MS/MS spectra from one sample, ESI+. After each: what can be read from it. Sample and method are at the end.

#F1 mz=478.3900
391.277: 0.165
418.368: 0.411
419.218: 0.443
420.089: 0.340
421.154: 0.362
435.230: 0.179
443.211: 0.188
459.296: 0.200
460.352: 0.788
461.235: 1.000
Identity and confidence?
Composition C29H52NO4+; not identified further. A better scan would help confirm this. Retention 29.7 min.

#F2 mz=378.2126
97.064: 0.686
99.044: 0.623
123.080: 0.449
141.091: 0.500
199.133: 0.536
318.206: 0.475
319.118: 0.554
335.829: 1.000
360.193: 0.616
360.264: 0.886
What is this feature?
Ion formula probably C17H32NO8+. The call may need more than this one scan. Retention 29.8 min.

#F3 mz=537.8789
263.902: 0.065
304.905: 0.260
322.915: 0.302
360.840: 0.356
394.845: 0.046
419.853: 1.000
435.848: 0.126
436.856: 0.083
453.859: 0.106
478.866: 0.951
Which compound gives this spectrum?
Reads as inorganic or metal-containing ion. Estimated probability 0.80. Retention 29.8 min.

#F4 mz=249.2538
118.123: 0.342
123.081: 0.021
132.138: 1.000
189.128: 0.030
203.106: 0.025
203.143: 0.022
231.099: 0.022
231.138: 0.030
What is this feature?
Fragments with one fitting formula: 132.138 C7H18NO+, 118.123 C6H16NO+. Retention 29.9 min.

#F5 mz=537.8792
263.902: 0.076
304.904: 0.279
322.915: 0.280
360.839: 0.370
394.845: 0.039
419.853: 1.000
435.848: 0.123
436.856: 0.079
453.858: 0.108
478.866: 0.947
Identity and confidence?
Reads as inorganic or metal-containing ion. Estimated probability 0.80. Retention 30.0 min.

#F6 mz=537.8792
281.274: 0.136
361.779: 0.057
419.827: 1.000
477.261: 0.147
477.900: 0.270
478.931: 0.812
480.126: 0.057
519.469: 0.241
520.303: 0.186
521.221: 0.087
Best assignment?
Reads as inorganic or metal-containing ion. A better scan would help confirm this. Estimated probability 0.78. Retention 30.0 min.

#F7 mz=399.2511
98.984: 0.081 = H4O4P+
101.096: 0.122 = C6H13O+ (*CCOCCCC)
143.011: 0.189 = C2H8O5P+
199.073: 1.000 = C6H16O5P+
213.055: 0.263
267.121: 0.069
296.294: 0.060
299.162: 0.204 = C12H28O6P+ (*OP(=O)(OCCOCCCC)OCCOCCCC)
353.321: 0.059
381.316: 0.080
Best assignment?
[M+H]+ of C18H39O7P, probably Tri(butoxyethyl)phosphate, CCCCOCCOP(=O)(OCCOCCCC)OCCOCCCC. Likely class: Organic phosphoric acids and derivatives. Estimated probability 0.89. Retention 30.0 min.
Structure candidates for C18H39O7P [M+H]+, most likely first: Tri(butoxyethyl)phosphate, CCCCOCCOP(=O)(OCCOCCCC)OCCOCCCC: 89% | something else: 11%

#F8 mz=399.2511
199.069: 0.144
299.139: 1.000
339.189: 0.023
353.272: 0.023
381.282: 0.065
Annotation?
Composition C18H40O7P+; not identified further. A better scan would help confirm this. Much of the strong signal is not assigned to this ion. Retention 30.0 min.

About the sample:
Acquired on: LTQ Velos ETD
Method: LC-MS/MS lipidomics, positive mode
Run type: pooled QC
Data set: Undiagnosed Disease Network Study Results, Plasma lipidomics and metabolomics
